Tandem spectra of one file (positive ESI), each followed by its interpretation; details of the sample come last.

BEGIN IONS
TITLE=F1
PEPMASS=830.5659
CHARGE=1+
146.9819 46 C2H5NaO4P+
339.2896 4 C21H39O3+
489.2381 3
625.5195 20
647.5012 100
771.4943 18 C43H73NaO8P+ (loss of C3H9N)
830.5685 5 C46H82NNaO8P+ (precursor)
END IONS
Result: Likely formula C46H82NO8P ([M+Na]+, ion C46H82NNaO8P+). Likely class: Glycerophospholipids. Eluted at 19.0 min.

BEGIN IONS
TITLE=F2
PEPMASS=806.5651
146.9820 52 C2H5NaO4P+
184.0736 6
465.2383 3
601.5201 28 C39H69O4+
623.5023 100
747.4944 61 C41H73NaO8P+ (loss of C3H9N)
806.5681 39 C44H82NNaO8P+ (precursor)
END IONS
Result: Probably PC 36:3, C44H82NO8P, as [M+Na]+. Eluted at 19.3 min.

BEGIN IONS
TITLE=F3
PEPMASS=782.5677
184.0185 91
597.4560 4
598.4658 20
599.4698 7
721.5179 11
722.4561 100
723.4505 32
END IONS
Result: Best ion formula, uncertain: C44H81NO8P+. A better scan would help confirm this. Some main peaks are unassigned, so the spectrum may be mixed. Eluted at 19.2 min.

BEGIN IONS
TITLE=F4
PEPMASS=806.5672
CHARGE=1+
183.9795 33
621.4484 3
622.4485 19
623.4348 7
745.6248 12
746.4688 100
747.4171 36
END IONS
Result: Best ion formula, uncertain: C46H81NO8P+. A better scan would help confirm this. Some main peaks are unassigned, so the spectrum may be mixed. Eluted at 17.8 min.

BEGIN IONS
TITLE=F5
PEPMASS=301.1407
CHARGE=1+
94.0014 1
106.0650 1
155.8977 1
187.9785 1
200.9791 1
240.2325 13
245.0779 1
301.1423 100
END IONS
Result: Best ion formula, uncertain: C16H22NaO4+. Eluted at 17.4 min.

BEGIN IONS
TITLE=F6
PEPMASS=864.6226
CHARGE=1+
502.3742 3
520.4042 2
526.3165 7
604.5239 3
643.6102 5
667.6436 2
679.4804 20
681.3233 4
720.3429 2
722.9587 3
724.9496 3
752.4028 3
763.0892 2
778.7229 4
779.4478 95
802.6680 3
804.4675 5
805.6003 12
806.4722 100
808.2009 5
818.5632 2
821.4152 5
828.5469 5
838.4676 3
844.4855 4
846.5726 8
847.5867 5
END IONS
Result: Best ion formula, uncertain: C46H90NO11S+. A better scan would help confirm this. Some main peaks are unassigned, so the spectrum may be mixed. Eluted at 17.4 min.

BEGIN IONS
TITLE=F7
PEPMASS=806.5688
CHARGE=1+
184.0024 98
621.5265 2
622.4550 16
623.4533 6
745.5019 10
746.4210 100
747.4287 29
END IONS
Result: Best ion formula, uncertain: C46H81NO8P+. Some main peaks are unassigned, so the spectrum may be mixed. Eluted at 18.7 min.

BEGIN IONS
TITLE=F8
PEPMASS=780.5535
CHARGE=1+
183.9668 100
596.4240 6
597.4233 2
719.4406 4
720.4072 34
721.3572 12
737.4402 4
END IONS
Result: Best ion formula, uncertain: C44H79NO8P+. A better scan would help confirm this. Some main peaks are unassigned, so the spectrum may be mixed. Eluted at 17.3 min.

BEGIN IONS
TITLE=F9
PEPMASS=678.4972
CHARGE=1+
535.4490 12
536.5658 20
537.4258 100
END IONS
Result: Likely inorganic or metal-containing ion. A better scan would help confirm this. Eluted at 18.1 min.

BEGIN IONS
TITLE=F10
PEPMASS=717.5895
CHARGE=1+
184.0165 100 C7H7NO3P+
575.4693 2
576.5031 31
592.5159 2
593.5302 4
699.5671 14
END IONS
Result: A weak lead: SM 35:1;O2, C40H81N2O6P, [M+H]+. A better scan would help confirm this. Eluted at 19.4 min.

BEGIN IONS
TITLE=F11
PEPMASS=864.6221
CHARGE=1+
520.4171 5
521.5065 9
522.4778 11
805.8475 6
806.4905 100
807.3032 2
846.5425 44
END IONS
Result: Best ion formula, uncertain: C46H88NO13+. The selected precursor is its M+2 isotope peak. Eluted at 18.2 min.

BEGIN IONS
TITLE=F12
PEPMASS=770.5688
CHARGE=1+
184.0360 100 C8H8O5+•
645.4867 38 C36H70O7P+ (loss of C7H11NO)
646.4949 41
END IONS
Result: Best ion formula, uncertain: C43H81NO8P+. Likely class: Glycerophospholipids. Eluted at 18.2 min.

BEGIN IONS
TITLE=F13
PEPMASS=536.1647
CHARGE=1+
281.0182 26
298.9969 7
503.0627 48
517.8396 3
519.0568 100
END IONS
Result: Likely siloxane background ion. A better scan would help confirm this. Eluted at 18.6 min.

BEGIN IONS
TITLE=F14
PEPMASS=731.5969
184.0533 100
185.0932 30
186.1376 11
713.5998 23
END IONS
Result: A weak lead: SM 36:2;O2, C41H81N2O6P, [M+H]+. The selected precursor is its M+2 isotope peak. Eluted at 18.7 min.

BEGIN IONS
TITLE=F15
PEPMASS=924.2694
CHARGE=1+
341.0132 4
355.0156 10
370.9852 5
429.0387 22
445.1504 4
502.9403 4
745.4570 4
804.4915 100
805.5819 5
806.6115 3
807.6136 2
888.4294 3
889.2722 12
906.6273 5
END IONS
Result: Likely siloxane background ion. A better scan would help confirm this. Eluted at 17.6 min.

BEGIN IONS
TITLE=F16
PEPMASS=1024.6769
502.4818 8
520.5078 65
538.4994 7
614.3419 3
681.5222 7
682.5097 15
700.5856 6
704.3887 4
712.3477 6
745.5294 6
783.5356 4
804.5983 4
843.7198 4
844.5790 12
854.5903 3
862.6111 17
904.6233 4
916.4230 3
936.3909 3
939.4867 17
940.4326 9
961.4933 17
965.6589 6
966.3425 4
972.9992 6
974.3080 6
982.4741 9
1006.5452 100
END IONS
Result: Best ion formula, uncertain: C52H98NO18+. Some main peaks are unassigned, so the spectrum may be mixed. Eluted at 17.9 min.

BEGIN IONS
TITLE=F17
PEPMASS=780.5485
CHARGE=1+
146.9819 91 C2H5NaO4P+
184.0736 15
465.2381 7 C23H39NaO6P+
575.5040 49 C37H67O4+
597.4856 100
721.4781 30 C39H71NaO8P+ (loss of C3H9N)
780.5523 12 C42H80NNaO8P+ (precursor)
END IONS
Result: Likely formula C42H80NO8P ([M+Na]+, ion C42H80NNaO8P+). Likely class: Glycerophospholipids. Eluted at 19.2 min.

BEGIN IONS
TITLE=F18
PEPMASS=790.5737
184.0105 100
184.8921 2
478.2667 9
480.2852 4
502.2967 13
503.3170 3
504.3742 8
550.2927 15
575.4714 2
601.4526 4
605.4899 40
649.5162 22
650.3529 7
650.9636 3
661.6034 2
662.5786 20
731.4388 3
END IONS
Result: Best ion formula, uncertain: C46H81NO7P+. A better scan would help confirm this. Eluted at 19.2 min.

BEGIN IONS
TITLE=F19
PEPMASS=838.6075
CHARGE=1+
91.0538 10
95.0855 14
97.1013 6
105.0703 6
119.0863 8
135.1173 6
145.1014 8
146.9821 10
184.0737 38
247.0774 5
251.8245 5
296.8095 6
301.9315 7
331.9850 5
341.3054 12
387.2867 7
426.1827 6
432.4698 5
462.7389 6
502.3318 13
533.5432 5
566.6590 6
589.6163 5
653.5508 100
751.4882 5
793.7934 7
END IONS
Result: Low-mass fragments fit 145.1014 C11H13+, 135.1173 C10H15+, 105.0703 C8H9+, 97.1013 C7H13+, 95.0855 C7H11+, 91.0538 C7H7+. No formula scored well. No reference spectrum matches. Eluted at 17.4 min.

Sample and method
Organism or sample type: Homo sapiens
MS platform: LTQ Velos ETD
Material: blood plasma
Clinical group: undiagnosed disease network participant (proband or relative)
Method: LC-MS/MS lipidomics positive mode
Data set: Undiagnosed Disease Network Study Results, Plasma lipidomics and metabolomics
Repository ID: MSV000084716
